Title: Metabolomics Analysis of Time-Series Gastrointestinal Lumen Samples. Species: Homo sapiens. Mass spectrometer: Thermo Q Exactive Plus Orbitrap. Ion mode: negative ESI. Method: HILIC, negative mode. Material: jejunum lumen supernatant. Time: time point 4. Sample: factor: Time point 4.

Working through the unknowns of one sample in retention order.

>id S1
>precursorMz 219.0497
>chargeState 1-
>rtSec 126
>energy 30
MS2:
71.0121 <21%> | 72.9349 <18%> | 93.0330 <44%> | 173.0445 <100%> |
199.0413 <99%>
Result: Ion formula probably C8H11O7-. Confidence 0.60.
Peak formulas, by exact mass: 173.0445 C7H9O5- (CH2O2 lost) | 93.0330 C6H5O- | 71.0121 C3H3O2-

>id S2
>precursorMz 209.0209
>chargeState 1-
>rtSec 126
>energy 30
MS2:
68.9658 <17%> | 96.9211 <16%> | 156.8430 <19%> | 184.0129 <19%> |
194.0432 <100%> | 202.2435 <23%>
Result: Ion formula probably C7H10ClO5-. This ion alone may not settle the call.

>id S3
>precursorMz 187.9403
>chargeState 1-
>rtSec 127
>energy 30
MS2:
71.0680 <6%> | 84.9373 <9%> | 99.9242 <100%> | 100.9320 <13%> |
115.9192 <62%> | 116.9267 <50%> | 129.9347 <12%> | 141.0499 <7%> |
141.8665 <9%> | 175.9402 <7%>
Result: Reads as inorganic or metal-containing ion. Confidence 0.80.

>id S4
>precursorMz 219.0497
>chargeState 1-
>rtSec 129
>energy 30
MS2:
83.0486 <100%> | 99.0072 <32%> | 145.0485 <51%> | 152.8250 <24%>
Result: Ion formula probably C8H11O7-. Confidence 0.53.
Peak formulas, by exact mass: 145.0485 C6H9O4- (C2H2O3 lost) | 99.0072 C4H3O3- | 83.0486 C5H7O-

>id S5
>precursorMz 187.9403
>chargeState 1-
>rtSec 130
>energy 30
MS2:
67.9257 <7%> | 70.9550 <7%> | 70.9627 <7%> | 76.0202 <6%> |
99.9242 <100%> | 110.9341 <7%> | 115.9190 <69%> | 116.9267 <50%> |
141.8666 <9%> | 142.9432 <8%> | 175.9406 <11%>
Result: Reads as inorganic or metal-containing ion. Confidence 0.80.

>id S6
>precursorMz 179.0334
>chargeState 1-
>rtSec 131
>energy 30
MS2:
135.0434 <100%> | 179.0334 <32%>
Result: C9H7O4-; most likely C9H8O4 as [M-H]-. No structure assigned. This scan alone may not settle the call. Confidence 0.85.
Peak formulas, by exact mass: 179.0334 C9H7O4- precursor | 135.0434 C8H7O2- (CO2 lost)
Structure candidates for C9H8O4 [M-H]-, most likely first: Caffeic acid, O=C(O)C=Cc1ccc(O)c(O)c1 0.28 | COC(=O)c1ccc(C(=O)O)cc1 0.05 | 2,3-Dihydroxycinnamic acid, O=C(O)C=Cc1cccc(O)c1O 0.05 | none of these 0.62

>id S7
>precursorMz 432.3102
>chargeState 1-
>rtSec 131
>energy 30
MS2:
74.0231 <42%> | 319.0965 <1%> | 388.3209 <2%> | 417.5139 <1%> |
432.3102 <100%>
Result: Likely Glycolithocholic acid, CC(CCC(=O)NCC(=O)O)C1CCC2C3CCC4CC(O)CCC4(C)C3CCC12C or a close isomer (C26H43NO4, [M-H]-). Class: Steroids and steroid derivatives. Confidence 0.84.
Peak formulas, by exact mass: 432.3102 C26H42NO4- precursor | 74.0231 C2H4NO2-
Structure candidates for C26H43NO4 [M-H]-, most likely first: Glycolithocholic acid, CC(CCC(=O)NCC(=O)O)C1CCC2C3CCC4CC(O)CCC4(C)C3CCC12C 0.34 | CC(CC(O)C(=O)NCC(=O)O)C1CCC2C3CCC4CCCCC4(C)C3CCC12C 0.03 | none of these 0.63

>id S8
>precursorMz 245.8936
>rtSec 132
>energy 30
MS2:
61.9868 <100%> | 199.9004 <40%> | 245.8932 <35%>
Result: Ion formula probably C7H2BrClNO2-. This scan alone may not settle the call. Much of the strong signal is not assigned to this ion.

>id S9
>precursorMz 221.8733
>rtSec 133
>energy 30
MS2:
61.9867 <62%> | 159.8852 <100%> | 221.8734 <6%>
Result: Reads as inorganic or metal-containing ion. Confidence 0.65.

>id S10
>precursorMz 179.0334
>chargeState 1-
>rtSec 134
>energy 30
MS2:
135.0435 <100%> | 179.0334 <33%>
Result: C9H7O4-; most likely C9H8O4 as [M-H]-. No structure assigned. Confidence 0.88.
Peak formulas, by exact mass: 179.0334 C9H7O4- precursor | 135.0435 C8H7O2- (CO2 lost)

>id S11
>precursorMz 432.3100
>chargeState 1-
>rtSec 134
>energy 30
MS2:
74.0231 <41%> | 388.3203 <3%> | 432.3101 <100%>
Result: Likely Glycolithocholic acid, CC(CCC(=O)NCC(=O)O)C1CCC2C3CCC4CC(O)CCC4(C)C3CCC12C or a close isomer (C26H43NO4, [M-H]-). Confidence 0.75.
Peak formulas, by exact mass: 432.3101 C26H42NO4- precursor | 388.3203 C25H42NO2- (CO2 lost) | 74.0231 C2H4NO2-
Structure candidates for C26H43NO4 [M-H]-, most likely first: Glycolithocholic acid, CC(CCC(=O)NCC(=O)O)C1CCC2C3CCC4CC(O)CCC4(C)C3CCC12C 0.21 | CC(CC(O)C(=O)NCC(=O)O)C1CCC2C3CCC4CCCCC4(C)C3CCC12C 0.07 | none of these 0.72

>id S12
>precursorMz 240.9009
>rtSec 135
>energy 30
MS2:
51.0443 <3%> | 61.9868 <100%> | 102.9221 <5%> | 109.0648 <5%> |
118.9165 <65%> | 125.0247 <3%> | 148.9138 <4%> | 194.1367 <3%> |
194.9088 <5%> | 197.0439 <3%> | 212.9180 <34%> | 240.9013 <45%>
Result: Reads as inorganic or metal-containing ion. Confidence 0.80.

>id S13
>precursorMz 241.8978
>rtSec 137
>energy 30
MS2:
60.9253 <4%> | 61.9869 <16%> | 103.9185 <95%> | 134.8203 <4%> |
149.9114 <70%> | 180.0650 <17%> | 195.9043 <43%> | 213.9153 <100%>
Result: Reads as inorganic or metal-containing ion. Confidence 0.80.

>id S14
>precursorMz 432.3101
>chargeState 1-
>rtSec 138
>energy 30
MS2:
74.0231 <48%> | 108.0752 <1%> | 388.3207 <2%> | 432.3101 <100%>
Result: Likely Glycolithocholic acid, CC(CCC(=O)NCC(=O)O)C1CCC2C3CCC4CC(O)CCC4(C)C3CCC12C (C26H43NO4, [M-H]-). Confidence 0.74.
Peak formulas, by exact mass: 432.3101 C26H42NO4- precursor | 388.3207 C25H42NO2- (CO2 lost) | 74.0231 C2H4NO2- glycinate
Structure candidates for C26H43NO4 [M-H]-, most likely first: Glycolithocholic acid, CC(CCC(=O)NCC(=O)O)C1CCC2C3CCC4CC(O)CCC4(C)C3CCC12C 0.74 | none of these 0.26

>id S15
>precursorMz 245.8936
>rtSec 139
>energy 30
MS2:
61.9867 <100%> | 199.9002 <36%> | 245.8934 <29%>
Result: Ion formula probably C7H2BrClNO2-. This scan alone may not settle the call. Much of the strong signal is not assigned to this ion.

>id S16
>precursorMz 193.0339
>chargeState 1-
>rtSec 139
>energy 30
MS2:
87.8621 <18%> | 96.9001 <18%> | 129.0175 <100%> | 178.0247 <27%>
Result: Composition C6H9O7-; not identified further. This scan alone may not settle the call. Confidence 0.97.
Peak formulas, by exact mass: 129.0175 C5H5O4- (CH2O2 + H2O lost)
